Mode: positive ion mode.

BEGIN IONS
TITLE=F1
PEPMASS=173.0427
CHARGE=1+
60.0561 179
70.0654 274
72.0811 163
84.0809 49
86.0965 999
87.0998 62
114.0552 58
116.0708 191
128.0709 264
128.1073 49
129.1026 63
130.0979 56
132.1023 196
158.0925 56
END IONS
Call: No confident formula. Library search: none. Retention 21 s.

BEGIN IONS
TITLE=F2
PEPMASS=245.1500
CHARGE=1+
60.0813 47 C3H10N+
70.0655 136 C4H8N+
72.0811 255 C4H10N+
84.0446 63 C4H6NO+
84.0810 72 C5H10N+
86.0966 999 C5H12N+
100.0758 82 C5H10NO+
113.0348 162 C4H5N2O2+
116.0709 96 C5H10NO2+
129.1027 63 C6H13N2O+
133.0613 72 C4H9N2O3+
140.0712 41 C7H10NO2+
148.0609 55 C5H10NO4+ (C6H11N lost)
227.1029 50
228.1344 48
245.1499 912 C11H21N2O4+ precursor
END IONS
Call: C11H21N2O4+; most likely C11H20N2O4 as [M+H]+. No structure assigned. Class: Carboxylic acids and derivatives. Estimated probability 0.74. Retention 21 s.

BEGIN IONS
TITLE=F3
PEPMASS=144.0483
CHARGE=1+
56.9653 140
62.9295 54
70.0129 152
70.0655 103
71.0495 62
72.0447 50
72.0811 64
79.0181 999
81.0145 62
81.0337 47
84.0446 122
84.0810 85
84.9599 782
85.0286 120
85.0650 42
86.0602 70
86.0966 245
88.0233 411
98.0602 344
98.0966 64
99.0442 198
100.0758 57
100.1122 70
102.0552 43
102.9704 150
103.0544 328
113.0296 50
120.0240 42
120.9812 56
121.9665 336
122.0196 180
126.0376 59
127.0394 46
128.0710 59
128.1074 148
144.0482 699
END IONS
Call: Ion formula probably C6H10NOS+. May be an in-source fragment. Some main peaks are unassigned, so the spectrum may be mixed. Retention 29 s.

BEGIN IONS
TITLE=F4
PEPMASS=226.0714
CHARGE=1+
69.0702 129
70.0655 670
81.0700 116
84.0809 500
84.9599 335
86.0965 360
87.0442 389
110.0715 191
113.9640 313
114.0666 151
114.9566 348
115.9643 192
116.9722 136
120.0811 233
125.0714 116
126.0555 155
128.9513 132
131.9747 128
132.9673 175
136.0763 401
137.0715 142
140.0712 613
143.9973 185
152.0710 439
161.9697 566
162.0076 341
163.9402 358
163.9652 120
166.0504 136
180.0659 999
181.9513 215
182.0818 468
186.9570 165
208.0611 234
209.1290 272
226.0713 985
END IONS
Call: Ion formula probably C10H12NO5+. Retention 54 s.

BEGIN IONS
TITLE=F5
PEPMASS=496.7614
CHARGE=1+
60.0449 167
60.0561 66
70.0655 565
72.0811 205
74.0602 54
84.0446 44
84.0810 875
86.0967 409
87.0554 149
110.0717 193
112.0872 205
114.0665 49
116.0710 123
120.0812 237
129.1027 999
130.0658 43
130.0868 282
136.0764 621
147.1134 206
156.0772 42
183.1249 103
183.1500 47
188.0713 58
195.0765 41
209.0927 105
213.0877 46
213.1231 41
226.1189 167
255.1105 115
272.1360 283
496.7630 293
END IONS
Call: By mass alone: 147.1134 C6H15N2O2+, 136.0764 C8H10NO+, 130.0868 C6H12NO2+, 129.1027 C6H13N2O+, 120.0812 C8H10N+, 116.0710 C5H10NO2+, 112.0872 C5H10N3+, 110.0717 C5H8N3+, 87.0554 C3H7N2O+, 86.0967 C5H12N+, 84.0810 C5H10N+, 74.0602 C3H8NO+, 72.0811 C4H10N+, 70.0655 C4H8N+, 60.0449 C2H6NO+. Possible markers: 136.0764 (tyrosine immonium), 120.0812 (phenylalanine immonium), 110.0717 (histidine immonium). No confident formula. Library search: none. Retention 67 s.

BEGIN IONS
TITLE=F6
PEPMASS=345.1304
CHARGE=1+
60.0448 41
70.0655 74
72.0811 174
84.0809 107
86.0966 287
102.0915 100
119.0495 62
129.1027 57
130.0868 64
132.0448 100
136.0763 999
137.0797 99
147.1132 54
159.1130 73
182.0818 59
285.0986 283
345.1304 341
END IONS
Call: By mass alone: 159.1130 C7H15N2O2+, 147.1132 C6H15N2O2+, 136.0763 C8H10NO+, 130.0868 C6H12NO2+, 129.1027 C6H13N2O+, 102.0915 C5H12NO+, 86.0966 C5H12N+, 84.0809 C5H10N+, 72.0811 C4H10N+, 70.0655 C4H8N+. Possible markers: 136.0763 (tyrosine immonium), 86.0966 (leucine or isoleucine immonium). Formula candidates: C15H25N2O3S2+ 0.38; C14H21N2O8+ 0.38. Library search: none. Retention 68 s.

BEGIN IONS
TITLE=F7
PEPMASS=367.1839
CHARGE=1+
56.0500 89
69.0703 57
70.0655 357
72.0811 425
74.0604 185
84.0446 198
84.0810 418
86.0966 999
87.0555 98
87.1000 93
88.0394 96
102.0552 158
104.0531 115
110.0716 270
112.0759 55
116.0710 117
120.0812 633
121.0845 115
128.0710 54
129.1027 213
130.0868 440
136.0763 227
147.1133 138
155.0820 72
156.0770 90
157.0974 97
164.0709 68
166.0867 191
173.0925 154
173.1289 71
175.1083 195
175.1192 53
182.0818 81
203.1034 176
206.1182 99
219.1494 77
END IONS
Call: By mass alone: 173.1289 C8H17N2O2+, 173.0925 C7H13N2O3+, 157.0974 C7H13N2O2+, 156.0770 C6H10N3O2+, 155.0820 C7H11N2O2+, 147.1133 C6H15N2O2+, 136.0763 C8H10NO+, 130.0868 C6H12NO2+, 129.1027 C6H13N2O+, 128.0710 C6H10NO2+, 120.0812 C8H10N+, 116.0710 C5H10NO2+, 112.0759 C6H10NO+, 110.0716 C5H8N3+, 102.0552 C4H8NO2+, 88.0394 C3H6NO2+, 87.0555 C3H7N2O+, 86.0966 C5H12N+, 84.0810 C5H10N+, 84.0446 C4H6NO+, 74.0604 C3H8NO+, 72.0811 C4H10N+, 70.0655 C4H8N+, 69.0703 C5H9+, 56.0500 C3H6N+. Possible markers: 136.0763 (tyrosine immonium), 120.0812 (phenylalanine immonium), 110.0716 (histidine immonium). No confident formula. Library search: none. Retention 96 s.

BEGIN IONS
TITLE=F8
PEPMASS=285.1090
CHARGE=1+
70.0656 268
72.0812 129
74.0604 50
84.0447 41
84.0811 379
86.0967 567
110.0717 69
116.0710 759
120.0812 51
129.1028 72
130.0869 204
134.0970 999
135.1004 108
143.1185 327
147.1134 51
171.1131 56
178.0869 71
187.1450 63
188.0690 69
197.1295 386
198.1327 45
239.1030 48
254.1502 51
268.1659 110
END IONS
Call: Formula candidates: C12H17N2O6+ 0.76. If right, neutral C12H16N2O6, [M+H]+. Assuming C12H17N2O6+: fragments: 239.1030 C11H15N2O4+, 197.1295 C10H17N2O2+, 178.0869 C10H12NO2+, 171.1131 C8H15N2O2+, 134.0970 C9H12N+, 130.0869 C6H12NO2+, 129.1028 C6H13N2O+, 120.0812 C8H10N+, 116.0710 C5H10NO2+, 86.0967 C5H12N+, 84.0811 C5H10N+, 84.0447 C4H6NO+, 74.0604 C3H8NO+, 72.0812 C4H10N+, 70.0656 C4H8N+. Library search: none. Retention 104 s.

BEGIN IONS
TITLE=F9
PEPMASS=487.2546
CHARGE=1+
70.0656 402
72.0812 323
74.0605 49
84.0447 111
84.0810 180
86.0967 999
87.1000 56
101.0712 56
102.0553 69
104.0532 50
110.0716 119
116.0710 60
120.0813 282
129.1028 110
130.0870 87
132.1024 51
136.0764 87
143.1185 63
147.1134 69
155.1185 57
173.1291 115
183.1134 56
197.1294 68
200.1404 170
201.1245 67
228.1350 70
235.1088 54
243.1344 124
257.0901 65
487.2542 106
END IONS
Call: By mass alone: 173.1291 C8H17N2O2+, 155.1185 C8H15N2O+, 147.1134 C6H15N2O2+, 143.1185 C7H15N2O+, 136.0764 C8H10NO+, 132.1024 C6H14NO2+, 130.0870 C6H12NO2+, 129.1028 C6H13N2O+, 120.0813 C8H10N+, 116.0710 C5H10NO2+, 110.0716 C5H8N3+, 102.0553 C4H8NO2+, 101.0712 C4H9N2O+, 86.0967 C5H12N+, 84.0810 C5H10N+, 84.0447 C4H6NO+, 72.0812 C4H10N+, 70.0656 C4H8N+. Possible markers: 120.0813 (phenylalanine immonium), 86.0967 (leucine or isoleucine immonium), 84.0810 (lysine or pipecolate immonium). No confident formula. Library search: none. Retention 142 s.

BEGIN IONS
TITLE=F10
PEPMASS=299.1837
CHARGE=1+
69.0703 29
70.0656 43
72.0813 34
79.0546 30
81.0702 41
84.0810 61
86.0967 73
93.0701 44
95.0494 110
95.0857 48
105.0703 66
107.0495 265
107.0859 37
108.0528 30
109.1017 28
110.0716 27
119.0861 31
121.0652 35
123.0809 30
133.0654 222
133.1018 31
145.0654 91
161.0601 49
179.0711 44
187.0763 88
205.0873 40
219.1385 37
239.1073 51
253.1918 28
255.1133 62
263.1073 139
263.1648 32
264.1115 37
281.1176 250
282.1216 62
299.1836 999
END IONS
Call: By mass alone: 133.1018 C10H13+, 119.0861 C9H11+, 110.0716 C5H8N3+, 109.1017 C8H13+, 107.0859 C8H11+, 107.0495 C7H7O+, 105.0703 C8H9+, 95.0857 C7H11+, 95.0494 C6H7O+, 93.0701 C7H9+, 86.0967 C5H12N+, 84.0810 C5H10N+, 81.0702 C6H9+, 79.0546 C6H7+, 72.0813 C4H10N+, 70.0656 C4H8N+, 69.0703 C5H9+. Possible markers: 86.0967 (leucine or isoleucine immonium), 84.0810 (lysine or pipecolate immonium), 70.0656 (proline immonium). No confident formula. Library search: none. Retention 163 s.

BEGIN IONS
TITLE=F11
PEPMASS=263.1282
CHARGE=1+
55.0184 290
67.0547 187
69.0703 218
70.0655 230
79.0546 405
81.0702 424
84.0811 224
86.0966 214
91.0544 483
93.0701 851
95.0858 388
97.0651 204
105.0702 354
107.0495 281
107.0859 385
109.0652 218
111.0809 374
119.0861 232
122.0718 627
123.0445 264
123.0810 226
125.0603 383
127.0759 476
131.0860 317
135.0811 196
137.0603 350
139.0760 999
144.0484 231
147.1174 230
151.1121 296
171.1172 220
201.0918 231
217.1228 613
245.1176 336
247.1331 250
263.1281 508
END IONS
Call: Mass differences fit H2O to 245.1176, CH2O2 to 217.1228, C5H8O4 to 131.0860. By mass alone: 171.1172 C13H15+, 151.1121 C10H15O+, 147.1174 C11H15+, 139.0760 C8H11O2+, 137.0603 C8H9O2+, 135.0811 C9H11O+, 131.0860 C10H11+, 127.0759 C7H11O2+, 125.0603 C7H9O2+, 123.0810 C8H11O+, 123.0445 C7H7O2+, 122.0718 C6H8N3+, 119.0861 C9H11+, 111.0809 C7H11O+, 109.0652 C7H9O+, 107.0859 C8H11+, 107.0495 C7H7O+, 105.0702 C8H9+, 97.0651 C6H9O+, 95.0858 C7H11+, 93.0701 C7H9+, 91.0544 C7H7+, 86.0966 C5H12N+, 84.0811 C5H10N+, 81.0702 C6H9+, 79.0546 C6H7+, 70.0655 C4H8N+, 69.0703 C5H9+, 67.0547 C5H7+, 55.0184 C3H3O+. Possible markers: 91.0544 (benzyl or tropylium), 86.0966 (leucine or isoleucine immonium), 84.0811 (lysine or pipecolate immonium). No confident formula. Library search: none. Retention 174 s.

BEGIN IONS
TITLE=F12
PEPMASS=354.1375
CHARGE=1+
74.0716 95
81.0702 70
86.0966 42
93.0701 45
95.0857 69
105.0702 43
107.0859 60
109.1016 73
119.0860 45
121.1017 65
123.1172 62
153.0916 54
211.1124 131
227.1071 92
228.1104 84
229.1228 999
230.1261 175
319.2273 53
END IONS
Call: By mass alone: 153.0916 C9H13O2+, 123.1172 C9H15+, 121.1017 C9H13+, 109.1016 C8H13+, 107.0859 C8H11+, 95.0857 C7H11+, 81.0702 C6H9+, 74.0716 C2H8N3+. Formula candidates: C17H24NO5S+ 0.18. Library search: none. Retention 183 s.

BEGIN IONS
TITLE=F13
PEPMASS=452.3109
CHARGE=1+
55.0548 31 C4H7+
57.0705 58 C4H9+
67.0547 32 C5H7+
69.0703 36 C5H9+
70.0655 72 C4H8N+
72.0811 31 C4H10N+
79.0545 28 C6H7+
81.0702 44 C6H9+
83.0858 40 C6H11+
84.0809 59 C5H10N+
86.0966 72 C5H12N+
93.0701 37 C7H9+
95.0492 28 C6H7O+
95.0605 69 C5H7N2+
95.0857 78 C7H11+
105.0702 49 C8H9+
107.0857 52 C8H11+
109.1015 50 C8H13+
110.0716 656 C5H8N3+
112.0871 67 C5H10N3+
119.0859 50 C9H11+
120.0812 34 C8H10N+
121.1015 40 C9H13+
131.0860 28 C10H11+
133.1017 31 C10H13+
135.1174 40 C10H15+
145.1017 43 C11H13+
156.0771 414 C6H10N3O2+
159.1170 27 C12H15+
161.0965 27 C11H13O+
173.1329 40 C13H17+
278.2118 26 C17H28NO2+
406.3068 173 C23H40N3O3+ (CH2O2 lost)
407.3121 73
408.3207 27
452.3126 999 C24H42N3O5+ precursor
END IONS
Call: Ion formula probably C24H42N3O5+. Estimated probability 0.62. Retention 214 s.
Candidates for C24H41N3O5 [M+H]+, with the chance of each: O=C(O)CCCCCCCCCCCCCCCCC(=O)NC(Cc1cnc[nH]1)C(=O)O (in silico): 21%; something else: 79%

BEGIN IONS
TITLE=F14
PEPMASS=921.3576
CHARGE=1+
70.0655 87 C4H8N+
72.0812 43 C4H10N+
84.0810 86 C5H10N+
86.0966 203 C5H12N+
110.0716 999 C5H8N3+
111.0750 56
120.0812 448 C8H10N+
122.0717 64 C6H8N3+
131.0498 50 C9H7O+
148.0762 548 C9H10NO+
149.0791 42
150.0666 44 C7H8N3O+
152.0822 71 C7H10N3O+
167.0931 186 C7H11N4O+
178.0616 87
179.0932 41 C8H11N4O+
180.0775 43
186.1283 83 C13H16N+
195.0885 288
225.0986 71
231.1496 577 C14H19N2O+
232.1530 76
259.1440 52 C15H19N2O2+
282.1201 53
333.1968 98
361.1914 61
END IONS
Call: Ion formula probably C42H53N10O12S+. Class: Carboxylic acids and derivatives. Estimated probability 0.78. Retention 215 s.

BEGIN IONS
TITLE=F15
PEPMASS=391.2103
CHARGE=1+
67.0547 86 C5H7+
81.0702 251 C6H9+
93.0701 124 C7H9+
95.0857 231 C7H11+
99.0443 85 C5H7O2+
101.0600 92 C5H9O2+
105.0702 166 C8H9+
107.0859 161 C8H11+
109.1016 173 C8H13+
119.0861 142 C9H11+
121.1017 158 C9H13+
131.0861 110 C10H11+
133.1018 184 C10H13+
135.1174 165 C10H15+
145.1018 162 C11H13+
147.1174 238 C11H15+
149.0239 138 C8H5O3+
149.1330 124 C11H17+
159.1172 421 C12H15+
161.1328 259 C12H17+
173.1331 173 C13H17+
175.1487 90 C13H19+
177.1281 66 C12H17O+
185.1334 90 C14H17+
193.1232 84 C12H17O2+
195.1388 70 C12H19O2+
199.1492 122 C15H19+
213.1645 136 C16H21+
227.1801 75 C17H23+
319.2427 77
337.2535 173
355.2639 999
356.2673 306
363.3016 82
373.2741 152
391.2099 296 C20H32NaO6+ precursor
END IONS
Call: Ion formula probably C20H32NaO6+. This scan alone may not settle the call. Estimated probability 0.68. Retention 228 s.

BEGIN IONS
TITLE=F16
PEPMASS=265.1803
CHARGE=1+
55.0548 47 C4H7+
57.0704 50 C4H9+
59.0497 177 C3H7O+
67.0546 43 C5H7+
69.0702 309 C5H9+
72.0811 101
81.0701 194 C6H9+
83.0493 45 C5H7O+
83.0857 114 C6H11+
91.0543 81 C7H7+
93.0700 125 C7H9+
95.0857 204 C7H11+
107.0858 168 C8H11+
109.1015 129 C8H13+
111.0444 87 C6H7O2+
121.1014 151 C9H13+
122.0717 862
125.0238 142 C6H5O3+
125.0599 85 C7H9O2+
125.0964 51 C8H13O+
133.0650 70 C9H9O+
135.0812 49 C9H11O+
135.1172 101 C10H15+
139.0758 93 C8H11O2+
141.0551 107 C7H9O3+
144.0482 261
147.1172 46 C11H15+
149.0966 92 C10H13O+
149.1329 46 C11H17+
153.0550 312 C8H9O3+
181.0866 111 C10H13O3+ (C6H12 lost)
195.1023 199 C11H15O3+ (C5H10 lost)
209.1178 107 C12H17O3+ (C4H8 lost)
219.1746 43 C15H23O+ (CH2O2 lost)
223.1699 118 C14H23O2+ (C2H2O lost)
265.1801 999 C16H25O3+ precursor
END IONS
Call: C16H25O3+; most likely C16H24O3 as [M+H]+. No structure assigned. Estimated probability 0.83. Retention 237 s.
Candidates for C16H24O3 [M+H]+, with the chance of each: 4-hydroxy-6-undec-10-enylpyran-2-one, C=CCCCCCCCCCc1cc(O)cc(=O)o1: 15%; C=CCCCCCCCCc1cc(OC)cc(=O)o1 (in silico): 13%; something else: 72%

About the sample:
Source: Mus musculus
Mass spectrometer: Q-Exactive
Sample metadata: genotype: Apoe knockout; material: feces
Dataset: ApoEKO IHC mousegut
